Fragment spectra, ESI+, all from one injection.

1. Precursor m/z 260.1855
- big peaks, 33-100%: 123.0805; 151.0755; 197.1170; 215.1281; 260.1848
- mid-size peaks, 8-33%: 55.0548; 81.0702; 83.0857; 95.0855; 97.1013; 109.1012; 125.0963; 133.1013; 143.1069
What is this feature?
Ion C13H26NO4+, likely [M+NH4]+ of C13H22O4; structure open. (p = 0.84). Retention 158 s.
Assigned peaks: 55.0548 C4H7+ | 81.0702 C6H9+ (C7H17NO4 lost) | 83.0857 C6H11+ (C7H15NO4 lost) | 95.0855 C7H11+ (C6H15NO4 lost) | 97.1013 C7H13+ (C6H13NO4 lost) | 109.1012 C8H13+ (C5H13NO4 lost) | 123.0805 C8H11O+ (C5H15NO3 lost) | 125.0963 C8H13O+ (C5H13NO3 lost) | 133.1013 C10H13+ (C3H13NO4 lost) | 143.1069 C8H15O2+ (C5H11NO2 lost) | 197.1170 C11H17O3+ (C2H9NO lost) | 215.1281 C11H19O4+ (C2H7N lost) | 260.1848 C13H26NO4+ precursor

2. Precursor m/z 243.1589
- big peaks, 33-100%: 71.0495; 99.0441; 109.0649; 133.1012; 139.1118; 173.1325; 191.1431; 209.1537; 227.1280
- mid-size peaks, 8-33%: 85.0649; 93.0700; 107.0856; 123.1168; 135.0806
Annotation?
Ion C13H23O4+, likely [M+H]+ of C13H22O4; structure open. (p = 0.89). Retention 164 s.
Assigned peaks: 71.0495 C4H7O+ (C9H16O3 lost) | 85.0649 C5H9O+ (C8H14O3 lost) | 93.0700 C7H9+ (C6H14O4 lost) | 99.0441 C5H7O2+ (C8H16O2 lost) | 107.0856 C8H11+ (C5H12O4 lost) | 109.0649 C7H9O+ (C6H14O3 lost) | 123.1168 C9H15+ (C4H8O4 lost) | 133.1012 C10H13+ (C3H10O4 lost) | 139.1118 C9H15O+ (C4H8O3 lost) | 227.1280 C12H19O4+ (CH4 lost)

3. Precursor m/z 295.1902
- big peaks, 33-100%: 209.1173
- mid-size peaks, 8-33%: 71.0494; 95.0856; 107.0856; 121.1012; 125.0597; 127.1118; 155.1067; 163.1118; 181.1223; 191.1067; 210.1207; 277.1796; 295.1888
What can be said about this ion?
Ion C17H27O4+, likely [M+H]+ of C17H26O4; structure open. (p = 0.87). Retention 165 s.
Assigned peaks: 71.0494 C4H7O+ | 95.0856 C7H11+ | 107.0856 C8H11+ (C9H16O4 lost) | 121.1012 C9H13+ (C8H14O4 lost) | 125.0597 C7H9O2+ (C10H18O2 lost) | 127.1118 C8H15O+ (C9H12O3 lost) | 155.1067 C9H15O2+ (C8H12O2 lost) | 163.1118 C11H15O+ (C6H12O3 lost) | 181.1223 C11H17O2+ (C6H10O2 lost) | 191.1067 C12H15O2+ (C5H12O2 lost) | 209.1173 C12H17O3+ (C5H10O lost) | 277.1796 C17H25O3+ (H2O lost) | 295.1888 C17H27O4+ precursor

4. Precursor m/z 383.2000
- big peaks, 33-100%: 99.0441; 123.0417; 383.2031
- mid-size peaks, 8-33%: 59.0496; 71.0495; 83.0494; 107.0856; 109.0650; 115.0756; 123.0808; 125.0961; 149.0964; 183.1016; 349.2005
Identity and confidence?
By mass alone: 123.0808 C8H11O+, 107.0856 C8H11+, 71.0495 C4H7O+, 59.0496 C3H7O+. Retention 165 s.

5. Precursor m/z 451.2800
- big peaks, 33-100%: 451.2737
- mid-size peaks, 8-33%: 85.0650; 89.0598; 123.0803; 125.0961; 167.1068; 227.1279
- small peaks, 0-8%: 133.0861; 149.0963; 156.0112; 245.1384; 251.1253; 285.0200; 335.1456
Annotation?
By mass alone: 89.0598 C4H9O2+. Possible markers: 89.0598 (polyethylene glycol unit). Candidate ion formulas, none certain: C24H39N2O6+ (score 0.22, explains 81%). Retention 159 s.

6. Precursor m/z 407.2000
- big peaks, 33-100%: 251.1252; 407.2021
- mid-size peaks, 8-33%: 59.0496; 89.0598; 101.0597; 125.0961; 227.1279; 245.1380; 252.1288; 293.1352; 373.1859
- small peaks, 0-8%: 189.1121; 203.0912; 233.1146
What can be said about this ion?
By mass alone: 89.0598 C4H9O2+, 59.0496 C3H7O+. Candidate ion formulas, none certain: C17H31N2O9+ (score 0.13, explains 86%). Retention 159 s.

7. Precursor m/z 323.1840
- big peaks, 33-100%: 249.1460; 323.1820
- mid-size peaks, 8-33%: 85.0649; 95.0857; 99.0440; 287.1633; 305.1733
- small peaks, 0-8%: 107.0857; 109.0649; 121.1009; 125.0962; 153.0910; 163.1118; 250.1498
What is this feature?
Neutral losses: H2O to 305.1733, 2 H2O to 287.1633. By mass alone: 121.1009 C9H13+, 107.0857 C8H11+, 95.0857 C7H11+. Candidate ion formulas, none certain: C16H28NaO5+ (score 0.13, explains 95%). Retention 159 s.

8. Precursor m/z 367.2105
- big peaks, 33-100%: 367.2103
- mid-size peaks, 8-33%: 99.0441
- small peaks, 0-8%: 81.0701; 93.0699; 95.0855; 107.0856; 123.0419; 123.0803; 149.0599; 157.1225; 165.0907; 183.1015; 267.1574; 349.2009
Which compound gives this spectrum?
Ion C20H31O6+, likely [M+H]+ of C20H30O6; structure open. (p = 0.81). Retention 166 s.
Assigned peaks: 81.0701 C6H9+ | 93.0699 C7H9+ | 95.0855 C7H11+ | 99.0441 C5H7O2+ | 107.0856 C8H11+ | 123.0803 C8H11O+ | 149.0599 C9H9O2+ | 157.1225 C9H17O2+ | 165.0907 C10H13O2+ | 183.1015 C10H15O3+ (C10H16O3 lost) | 349.2009 C20H29O5+ (H2O lost) | 367.2103 C20H31O6+ precursor

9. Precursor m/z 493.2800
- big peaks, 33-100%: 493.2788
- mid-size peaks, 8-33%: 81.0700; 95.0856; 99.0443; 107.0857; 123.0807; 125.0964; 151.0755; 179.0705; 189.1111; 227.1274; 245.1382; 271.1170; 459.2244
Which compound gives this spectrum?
Best ion formula, uncertain: C27H41O8+. (p = 0.56). Retention 161 s.
Assigned peaks: 81.0700 C6H9+ | 95.0856 C7H11+ | 99.0443 C5H7O2+ | 107.0857 C8H11+ | 123.0807 C8H11O+ | 125.0964 C8H13O+ | 151.0755 C9H11O2+ | 179.0705 C10H11O3+ | 189.1111 C9H17O4+ | 227.1274 C12H19O4+ | 245.1382 C12H21O5+ | 271.1170 C13H19O6+ | 493.2788 C27H41O8+ precursor

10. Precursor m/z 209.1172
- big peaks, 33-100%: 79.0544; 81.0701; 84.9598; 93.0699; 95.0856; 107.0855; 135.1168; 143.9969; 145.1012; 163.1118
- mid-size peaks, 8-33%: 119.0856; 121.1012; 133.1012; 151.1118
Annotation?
Ion formula C12H17O3+; adduct and structure open. (p = 1.00). Retention 163 s.
Assigned peaks: 79.0544 C6H7+ (C6H10O3 lost) | 81.0701 C6H9+ (C6H8O3 lost) | 93.0699 C7H9+ (C5H8O3 lost) | 95.0856 C7H11+ (C5H6O3 lost) | 107.0855 C8H11+ (C4H6O3 lost) | 119.0856 C9H11+ (C3H6O3 lost) | 121.1012 C9H13+ (C3H4O3 lost) | 133.1012 C10H13+ (C2H4O3 lost) | 135.1168 C10H15+ (C2H2O3 lost) | 145.1012 C11H13+ (CH2O2 + H2O lost) | 151.1118 C10H15O+ (C2H2O2 lost) | 163.1118 C11H15O+ (CH2O2 lost)

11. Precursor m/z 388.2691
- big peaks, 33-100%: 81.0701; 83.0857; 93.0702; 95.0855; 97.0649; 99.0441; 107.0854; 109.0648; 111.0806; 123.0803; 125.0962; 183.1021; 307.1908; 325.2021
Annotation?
Best ion formula, uncertain: C20H38NO6+. This ion alone may not settle the call. (p = 0.87). Retention 164 s.
Assigned peaks: 81.0701 C6H9+ | 83.0857 C6H11+ | 93.0702 C7H9+ | 95.0855 C7H11+ | 97.0649 C6H9O+ | 99.0441 C5H7O2+ | 107.0854 C8H11+ | 109.0648 C7H9O+ | 111.0806 C7H11O+ | 123.0803 C8H11O+ | 125.0962 C8H13O+ | 183.1021 C10H15O3+ | 307.1908 C18H27O4+ (C2H11NO2 lost) | 325.2021 C18H29O5+ (C2H9NO lost)

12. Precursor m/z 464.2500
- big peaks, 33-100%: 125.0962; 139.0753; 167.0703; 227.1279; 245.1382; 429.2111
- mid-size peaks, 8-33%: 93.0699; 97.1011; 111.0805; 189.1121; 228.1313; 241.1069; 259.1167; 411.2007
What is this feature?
Ion C21H38NO10+, likely [M+NH4]+ of C21H34O10; structure open. This scan alone may not settle the call. (p = 0.79). Retention 164 s.
Assigned peaks: 93.0699 C7H9+ | 97.1011 C7H13+ | 111.0805 C7H11O+ | 125.0962 C8H13O+ | 139.0753 C8H11O2+ | 167.0703 C9H11O3+ | 189.1121 C9H17O4+ | 227.1279 C12H19O4+ | 241.1069 C12H17O5+ | 245.1382 C12H21O5+ | 259.1167 C12H19O6+ | 411.2007 C21H31O8+ (2 H2O + NH3 lost) | 429.2111 C21H33O9+ (H2O + NH3 lost)

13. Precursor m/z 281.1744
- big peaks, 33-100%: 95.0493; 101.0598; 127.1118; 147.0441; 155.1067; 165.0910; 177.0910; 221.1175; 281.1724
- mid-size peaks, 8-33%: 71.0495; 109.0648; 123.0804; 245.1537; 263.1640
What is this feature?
Neutral losses: H2O to 263.1640, 2 H2O to 245.1537. Candidate ion formulas, none certain: C16H25O4+ (score 0.89, explains 96%). Top candidate: [M+H]+ of C16H24O4. Under C16H25O4+: main product ions: 263.1640 C16H23O3+, 245.1537 C16H21O2+, 221.1175 C13H17O3+, 177.0910 C11H13O2+, 165.0910 C10H13O2+, 155.1067 C9H15O2+, 147.0441 C9H7O2+, 127.1118 C8H15O+, 123.0804 C8H11O+, 109.0648 C7H9O+, 101.0598 C5H9O2+, 95.0493 C6H7O+, 71.0495 C4H7O+. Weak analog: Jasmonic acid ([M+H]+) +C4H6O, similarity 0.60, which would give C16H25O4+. Retention 162 s.

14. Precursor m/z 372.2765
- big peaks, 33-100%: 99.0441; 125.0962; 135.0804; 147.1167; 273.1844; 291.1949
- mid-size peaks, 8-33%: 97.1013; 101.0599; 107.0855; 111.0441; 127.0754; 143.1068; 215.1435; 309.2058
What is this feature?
Ion C20H38NO5+, likely [M+NH4]+ of C20H34O5; structure open. This scan alone may not settle the call. (p = 0.75). Retention 159 s.
Assigned peaks: 97.1013 C7H13+ | 99.0441 C5H7O2+ | 101.0599 C5H9O2+ | 107.0855 C8H11+ | 111.0441 C6H7O2+ | 125.0962 C8H13O+ | 127.0754 C7H11O2+ | 135.0804 C9H11O+ | 143.1068 C8H15O2+ | 147.1167 C11H15+ | 273.1844 C18H25O2+ (C2H13NO3 lost) | 291.1949 C18H27O3+ (C2H11NO2 lost) | 309.2058 C18H29O4+ (C2H9NO lost)

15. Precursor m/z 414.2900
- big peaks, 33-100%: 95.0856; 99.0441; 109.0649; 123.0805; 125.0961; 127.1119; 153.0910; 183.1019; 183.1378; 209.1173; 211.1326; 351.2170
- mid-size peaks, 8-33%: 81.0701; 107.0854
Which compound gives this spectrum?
By mass alone: 107.0854 C8H11+, 95.0856 C7H11+, 81.0701 C6H9+. Retention 157 s.

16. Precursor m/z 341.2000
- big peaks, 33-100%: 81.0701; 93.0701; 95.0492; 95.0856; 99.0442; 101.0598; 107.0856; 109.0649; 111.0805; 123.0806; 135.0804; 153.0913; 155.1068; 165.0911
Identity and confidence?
By mass alone: 107.0856 C8H11+, 95.0856 C7H11+, 93.0701 C7H9+, 81.0701 C6H9+. Retention 162 s.

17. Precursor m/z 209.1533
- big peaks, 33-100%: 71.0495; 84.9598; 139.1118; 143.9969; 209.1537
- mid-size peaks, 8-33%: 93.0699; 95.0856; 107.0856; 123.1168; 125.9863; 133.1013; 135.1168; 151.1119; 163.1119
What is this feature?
Ion C13H21O2+, likely [M+H]+ of C13H20O2; structure open. (p = 0.77). Retention 164 s.
Assigned peaks: 71.0495 C4H7O+ (C9H14O lost) | 93.0699 C7H9+ (C6H12O2 lost) | 95.0856 C7H11+ (C6H10O2 lost) | 107.0856 C8H11+ (C5H10O2 lost) | 123.1168 C9H15+ (C4H6O2 lost) | 133.1013 C10H13+ (C3H8O2 lost) | 135.1168 C10H15+ (C3H6O2 lost) | 139.1118 C9H15O+ (C4H6O lost) | 151.1119 C10H15O+ (C3H6O lost) | 163.1119 C11H15O+ (C2H6O lost) | 209.1537 C13H21O2+ precursor

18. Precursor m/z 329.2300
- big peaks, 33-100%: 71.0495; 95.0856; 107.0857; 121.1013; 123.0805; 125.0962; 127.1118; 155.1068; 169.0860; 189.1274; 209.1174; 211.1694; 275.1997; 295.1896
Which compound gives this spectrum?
Ion C18H33O5+, likely [M+H]+ of C18H32O5; structure open. (p = 0.84). Retention 161 s.
Assigned peaks: 71.0495 C4H7O+ | 95.0856 C7H11+ | 107.0857 C8H11+ | 121.1013 C9H13+ | 123.0805 C8H11O+ | 125.0962 C8H13O+ | 127.1118 C8H15O+ | 155.1068 C9H15O2+ (C9H18O3 lost) | 169.0860 C9H13O3+ (C9H20O2 lost) | 211.1694 C13H23O2+ (C5H10O3 lost) | 275.1997 C18H27O2+ (3 H2O lost) | 295.1896 C17H27O4+ (CH6O lost)

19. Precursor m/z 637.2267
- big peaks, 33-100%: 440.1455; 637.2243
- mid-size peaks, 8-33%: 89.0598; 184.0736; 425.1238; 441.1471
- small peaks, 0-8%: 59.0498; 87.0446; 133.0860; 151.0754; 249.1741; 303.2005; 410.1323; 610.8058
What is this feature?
[M+Na]+ of C32H38O12; a weak lead is COc1ccc(C(O)C(CO)Oc2c(OC)cc(C3OCC4C(c5cc(OC)c(O)c(OC)c5)OCC34)cc2OC)cc1O or something close to it. Likely class: Furanoid lignans. (p = 0.52). Retention 166 s.
Assigned peaks: 59.0498 C3H7O+ | 87.0446 C4H7O2+ | 89.0598 C4H9O2+ | 133.0860 C6H13O3+ | 151.0754 C9H11O2+ | 184.0736 C9H12O4+• | 410.1323 C21H23NaO7+• | 637.2243 C32H38NaO12+ precursor
Structure candidates for C32H38O12 [M+Na]+, most likely first: buddlenol C, COc1cc(C(O)C(CO)Oc2c(OC)cc(C3OCC4C(c5cc(OC)c(O)c(OC)c5)OCC34)cc2OC)ccc1O 30% | COc1ccc(C(O)C(CO)Oc2c(OC)cc(C3OCC4C(c5cc(OC)c(O)c(OC)c5)OCC34)cc2OC)cc1O 7% | COc1cc(C2OCC3C(c4cc(OC)c(OC(CO)C(O)c5cccc(O)c5OC)c(OC)c4)OCC23)cc(OC)c1O 7% | COc1cc(C(O)C(OC)Oc2c(OC)cc(C3OCC4C(c5cc(OC)c(O)c(OC)c5)OCC34)cc2OC)ccc1O 6% | COc1cc(C(O)C(CO)Oc2c(OC)cc(C3OC(c4cc(OC)c(O)c(OC)c4)C4COCC34)cc2OC)ccc1O 3% | not listed 47%

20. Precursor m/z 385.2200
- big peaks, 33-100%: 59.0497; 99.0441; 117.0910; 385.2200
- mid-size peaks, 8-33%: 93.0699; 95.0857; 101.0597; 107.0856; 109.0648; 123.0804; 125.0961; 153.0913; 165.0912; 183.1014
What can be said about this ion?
Best ion formula, uncertain: C20H33O7+. This ion alone may not settle the call. (p = 0.69). Retention 162 s.
Assigned peaks: 59.0497 C3H7O+ | 93.0699 C7H9+ | 95.0857 C7H11+ | 99.0441 C5H7O2+ | 101.0597 C5H9O2+ | 107.0856 C8H11+ | 109.0648 C7H9O+ | 117.0910 C6H13O2+ | 123.0804 C8H11O+ | 125.0961 C8H13O+ | 153.0913 C9H13O2+ | 165.0912 C10H13O2+ | 183.1014 C10H15O3+ | 385.2200 C20H33O7+ precursor

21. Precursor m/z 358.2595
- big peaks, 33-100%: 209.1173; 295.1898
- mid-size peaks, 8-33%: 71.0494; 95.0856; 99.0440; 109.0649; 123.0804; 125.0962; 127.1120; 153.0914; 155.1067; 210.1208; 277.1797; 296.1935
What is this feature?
Ion C19H36NO5+, likely [M+NH4]+ of C19H32O5; structure open. This scan alone may not settle the call. (p = 0.81). Retention 165 s.
Assigned peaks: 71.0494 C4H7O+ | 95.0856 C7H11+ | 99.0440 C5H7O2+ | 109.0649 C7H9O+ | 123.0804 C8H11O+ | 125.0962 C8H13O+ | 127.1120 C8H15O+ | 153.0914 C9H13O2+ | 155.1067 C9H15O2+ | 277.1797 C17H25O3+ (C2H11NO2 lost) | 295.1898 C17H27O4+ (C2H9NO lost)

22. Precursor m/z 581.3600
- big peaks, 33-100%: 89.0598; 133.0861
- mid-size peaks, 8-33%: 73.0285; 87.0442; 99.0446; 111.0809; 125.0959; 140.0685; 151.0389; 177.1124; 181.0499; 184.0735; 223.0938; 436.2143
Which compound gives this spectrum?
By mass alone: 111.0809 C7H11O+, 99.0446 C5H7O2+, 89.0598 C4H9O2+, 87.0442 C4H7O2+, 73.0285 C3H5O2+. Possible markers: 89.0598 (polyethylene glycol unit). Retention 163 s.

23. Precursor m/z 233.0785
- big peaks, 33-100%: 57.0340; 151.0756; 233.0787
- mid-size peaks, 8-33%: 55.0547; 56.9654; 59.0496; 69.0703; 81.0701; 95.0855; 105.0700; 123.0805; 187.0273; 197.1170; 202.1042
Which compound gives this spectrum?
Ion C11H14NaO4+, likely [M+Na]+ of C11H14O4; structure open. (p = 0.90). Retention 160 s.
Assigned peaks: 55.0547 C4H7+ (C7H7NaO4 lost) | 57.0340 C3H5O+ (C8H9NaO3 lost) | 59.0496 C3H7O+ (C8H7NaO3 lost) | 69.0703 C5H9+ (C6H5NaO4 lost) | 81.0701 C6H9+ (C5H5NaO4 lost) | 95.0855 C7H11+ (C4H3NaO4 lost) | 105.0700 C8H9+ (C3H5NaO4 lost) | 123.0805 C8H11O+ (C3H3NaO3 lost) | 151.0756 C9H11O2+ (C2H3NaO2 lost) | 233.0787 C11H14NaO4+ precursor
Structure candidates for C11H14O4 [M+Na]+, most likely first: COc1ccc(CCC(=O)O)cc1OC 20% | not listed 80%

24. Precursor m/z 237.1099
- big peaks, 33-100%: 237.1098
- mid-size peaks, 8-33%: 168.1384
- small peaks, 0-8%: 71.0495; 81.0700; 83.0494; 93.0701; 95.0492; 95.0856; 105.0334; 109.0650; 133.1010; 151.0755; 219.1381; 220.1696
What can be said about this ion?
Ion formula C11H18NaO4+; adduct and structure open. This ion alone may not settle the call. Retention 159 s.

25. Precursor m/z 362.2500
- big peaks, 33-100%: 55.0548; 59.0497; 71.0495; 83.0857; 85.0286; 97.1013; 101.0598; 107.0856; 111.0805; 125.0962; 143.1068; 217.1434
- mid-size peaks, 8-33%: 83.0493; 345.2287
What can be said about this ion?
By mass alone: 107.0856 C8H11+, 97.1013 C7H13+, 85.0286 C4H5O2+, 83.0857 C6H11+, 71.0495 C4H7O+, 59.0497 C3H7O+, 55.0548 C4H7+. Retention 161 s.

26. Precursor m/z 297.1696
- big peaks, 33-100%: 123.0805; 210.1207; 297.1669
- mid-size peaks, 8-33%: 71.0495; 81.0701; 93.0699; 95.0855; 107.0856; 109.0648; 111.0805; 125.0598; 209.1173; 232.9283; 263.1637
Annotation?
By mass alone: 107.0856 C8H11+, 95.0855 C7H11+, 93.0699 C7H9+, 81.0701 C6H9+, 71.0495 C4H7O+. Retention 165 s.

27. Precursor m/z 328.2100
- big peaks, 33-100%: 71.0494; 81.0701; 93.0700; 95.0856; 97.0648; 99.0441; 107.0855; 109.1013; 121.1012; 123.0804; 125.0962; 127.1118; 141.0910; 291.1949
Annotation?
Best ion formula, uncertain: C17H30NO5+. This scan alone may not settle the call. (p = 0.74). Retention 162 s.
Assigned peaks: 71.0494 C4H7O+ | 81.0701 C6H9+ | 93.0700 C7H9+ | 95.0856 C7H11+ | 97.0648 C6H9O+ | 99.0441 C5H7O2+ | 107.0855 C8H11+ | 109.1013 C8H13+ | 121.1012 C9H13+ | 123.0804 C8H11O+ | 125.0962 C8H13O+ | 127.1118 C8H15O+ | 141.0910 C8H13O2+ (C9H17NO3 lost)

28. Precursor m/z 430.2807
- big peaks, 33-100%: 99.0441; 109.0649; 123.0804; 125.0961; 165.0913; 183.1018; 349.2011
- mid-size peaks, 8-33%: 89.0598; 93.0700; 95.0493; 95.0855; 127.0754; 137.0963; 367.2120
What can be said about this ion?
Ion C22H40NO7+, likely [M+NH4]+ of C22H36O7; structure open. This scan alone may not settle the call. (p = 0.86). Retention 160 s.
Assigned peaks: 89.0598 C4H9O2+ | 93.0700 C7H9+ | 95.0493 C6H7O+ | 95.0855 C7H11+ | 99.0441 C5H7O2+ | 109.0649 C7H9O+ | 123.0804 C8H11O+ | 125.0961 C8H13O+ | 127.0754 C7H11O2+ | 137.0963 C9H13O+ | 165.0913 C10H13O2+ | 183.1018 C10H15O3+ | 349.2011 C20H29O5+ (C2H11NO2 lost) | 367.2120 C20H31O6+ (C2H9NO lost)

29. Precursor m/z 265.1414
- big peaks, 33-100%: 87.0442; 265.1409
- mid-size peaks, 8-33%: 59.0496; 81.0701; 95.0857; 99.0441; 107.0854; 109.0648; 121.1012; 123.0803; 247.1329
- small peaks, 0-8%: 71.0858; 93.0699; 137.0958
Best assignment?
By mass alone: 121.1012 C9H13+, 107.0854 C8H11+, 95.0857 C7H11+, 93.0699 C7H9+, 87.0442 C4H7O2+, 81.0701 C6H9+, 71.0858 C5H11+, 59.0496 C3H7O+. Candidate ion formulas, none certain: C13H22NaO4+ (score 0.11, explains 91%). Retention 166 s.

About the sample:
Species: Homo sapiens
MS platform: Q Exactive
This injection: material: oral cavity swab; time: day 6; method: C18 reverse phase, positive ESI, Q Exactive; extract: ethanol-water (9:1)
